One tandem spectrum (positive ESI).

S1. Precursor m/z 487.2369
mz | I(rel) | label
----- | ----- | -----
147.019 | 12.4 | 
159.024 | 2.8 | 
195.037 | 5.2 | 
229.004 | 6.8 | C5H11O6P2+
250.996 | 2.4 | 
305.027 | 2.6 | 
361.106 | 15.7 | 
417.160 | 100.0 | C19H31O6P2+ loss of C5H10
427.010 | 24.3 | 
445.029 | 6.3 | 
487.240 | 51.8 | precursor
Ion C24H41O6P2+, likely [M+H]+ of C24H40O6P2; structure open. This scan alone may not settle the call. RT = 5.3 min.
Structure candidates for C24H40O6P2 [M+H]+, most likely first: CC(C)(C)COP1OCC2(CO1)COP(Oc1ccc(C(C)(C)C)cc1C(C)(C)C)OC2 (in silico) (15%) | something else (85%)

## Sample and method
Source: Homo sapiens
Method: positive mode
Treatment: before aromatase inhibitor therapy
Clinical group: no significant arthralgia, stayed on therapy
Material: serum
Time: baseline
Project: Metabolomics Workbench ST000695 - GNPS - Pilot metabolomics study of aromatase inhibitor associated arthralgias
